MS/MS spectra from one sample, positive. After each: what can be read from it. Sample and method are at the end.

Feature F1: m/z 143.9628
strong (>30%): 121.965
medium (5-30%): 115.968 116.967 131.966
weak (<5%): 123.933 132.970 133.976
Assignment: Likely iron adduct ion: FeC2H4N2O2+. This scan alone may not settle the call. Eluted at 613 s.

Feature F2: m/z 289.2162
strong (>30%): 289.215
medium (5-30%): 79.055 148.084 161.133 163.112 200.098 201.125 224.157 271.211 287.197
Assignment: Ion formula C19H29O2+; adduct and structure open. Eluted at 301 s.

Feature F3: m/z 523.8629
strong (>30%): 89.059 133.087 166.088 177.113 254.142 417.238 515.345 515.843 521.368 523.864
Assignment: By mass alone: 89.059 C4H9O2+. No formula scored well. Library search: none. Eluted at 414 s.

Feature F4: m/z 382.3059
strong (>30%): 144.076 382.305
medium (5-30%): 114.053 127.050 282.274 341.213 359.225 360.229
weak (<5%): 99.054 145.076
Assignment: Ion formula probably C21H40N3O3+. This scan alone may not settle the call. Eluted at 360 s.
Annotated peaks: 382.305: C21H40N3O3+ (precursor); 145.076: C9H9N2+; 144.076: C5H10N3O2+; 127.050: C5H7N2O2+

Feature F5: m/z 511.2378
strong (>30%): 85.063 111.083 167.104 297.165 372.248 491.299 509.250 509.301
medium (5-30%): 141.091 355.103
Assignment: By mass alone: 141.091 C8H13O2+. No formula scored well. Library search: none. Eluted at 257 s.

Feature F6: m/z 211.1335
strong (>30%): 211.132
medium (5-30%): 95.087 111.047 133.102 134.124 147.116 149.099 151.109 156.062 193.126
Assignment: Ion formula C12H19O3+; adduct and structure open. This scan alone may not settle the call. Eluted at 257 s.

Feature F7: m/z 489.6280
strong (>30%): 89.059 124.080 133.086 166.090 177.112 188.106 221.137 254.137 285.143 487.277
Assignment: By mass alone: 133.086 C6H13O3+, 89.059 C4H9O2+. No formula scored well. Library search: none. Eluted at 218 s.

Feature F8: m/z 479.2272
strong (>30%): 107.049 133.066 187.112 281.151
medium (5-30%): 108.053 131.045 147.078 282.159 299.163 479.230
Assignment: C25H35O9+; most likely C25H34O9 as [M+H]+. No structure assigned. This scan alone may not settle the call. Eluted at 181 s.
Annotated peaks: 479.230: C25H35O9+ (precursor); 299.163: C19H23O3+; 187.112: C13H15O+; 107.049: C7H7O+
Structure candidates for C25H34O9 [M+H]+, most likely first: OCC1OC(OC(CCc2ccc(O)cc2)CC(O)CCc2ccc(O)cc2)C(O)C(O)C1O, p=0.25; OCC1OC(OC(CCCCc2ccc(O)c(O)c2)CCc2ccc(O)cc2)C(O)C(O)C1O, p=0.09; OCC1OC(OC(CCc2ccc(O)cc2)C(O)CCCc2ccc(O)cc2)C(O)C(O)C1O, p=0.03; other, p=0.63

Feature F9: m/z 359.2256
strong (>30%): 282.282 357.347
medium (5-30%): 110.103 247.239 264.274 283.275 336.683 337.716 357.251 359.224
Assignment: No formula scored well. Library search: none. Eluted at 350 s.

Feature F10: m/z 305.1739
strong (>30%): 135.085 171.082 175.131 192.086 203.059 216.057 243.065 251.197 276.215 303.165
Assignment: No formula scored well. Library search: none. Eluted at 229 s.

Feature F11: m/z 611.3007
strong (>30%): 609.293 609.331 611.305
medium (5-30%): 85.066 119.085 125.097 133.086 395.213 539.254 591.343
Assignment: By mass alone: 133.086 C6H13O3+, 119.085 C9H11+. No formula scored well. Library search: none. Eluted at 270 s.

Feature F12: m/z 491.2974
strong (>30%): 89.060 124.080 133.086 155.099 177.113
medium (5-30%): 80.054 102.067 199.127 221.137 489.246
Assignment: Ion formula probably C28H43O7+. This scan alone may not settle the call. Eluted at 219 s.

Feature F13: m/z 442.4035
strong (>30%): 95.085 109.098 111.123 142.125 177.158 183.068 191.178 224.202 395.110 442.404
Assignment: Ion formula probably C30H52NO+. This scan alone may not settle the call. Some main peaks are unassigned, so the spectrum may be mixed. Eluted at 520 s.

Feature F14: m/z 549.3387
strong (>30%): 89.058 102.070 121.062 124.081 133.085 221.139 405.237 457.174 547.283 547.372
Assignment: No formula scored well. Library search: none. Eluted at 238 s.

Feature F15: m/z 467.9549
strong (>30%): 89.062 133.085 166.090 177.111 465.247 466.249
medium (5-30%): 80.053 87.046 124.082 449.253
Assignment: No formula scored well. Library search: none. Eluted at 216 s.

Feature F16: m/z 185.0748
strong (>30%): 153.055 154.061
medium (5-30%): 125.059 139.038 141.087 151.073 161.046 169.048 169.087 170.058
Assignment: No formula scored well. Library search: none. Eluted at 116 s.

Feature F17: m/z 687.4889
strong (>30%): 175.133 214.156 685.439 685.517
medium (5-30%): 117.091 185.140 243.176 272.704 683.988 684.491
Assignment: By mass alone: 117.091 C6H13O2+. No formula scored well. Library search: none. Eluted at 536 s.

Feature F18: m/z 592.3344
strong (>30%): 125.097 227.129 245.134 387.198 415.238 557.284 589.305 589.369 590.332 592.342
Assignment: Ion formula probably C28H50NO12+. This scan alone may not settle the call. Eluted at 284 s.

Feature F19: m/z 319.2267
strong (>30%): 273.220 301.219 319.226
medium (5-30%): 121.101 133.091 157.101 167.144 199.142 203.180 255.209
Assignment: C20H31O3+; most likely C20H30O3 as [M+H]+. No structure assigned. Eluted at 245 s.

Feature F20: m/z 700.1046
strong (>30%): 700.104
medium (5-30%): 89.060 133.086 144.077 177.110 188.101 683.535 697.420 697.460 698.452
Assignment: By mass alone: 133.086 C6H13O3+, 89.060 C4H9O2+. No formula scored well. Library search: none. Eluted at 462 s.

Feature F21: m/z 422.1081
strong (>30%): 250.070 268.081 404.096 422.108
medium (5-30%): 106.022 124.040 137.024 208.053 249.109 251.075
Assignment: C19H20NO10+; most likely C19H19NO10 as [M+H]+. No structure assigned. This scan alone may not settle the call. Eluted at 138 s.
Annotated peaks: 422.108: C19H20NO10+ (precursor); 404.096: C19H18NO9+ loss of H2O; 268.081: C12H14NO6+; 250.070: C12H12NO5+; 137.024: C7H5O3+
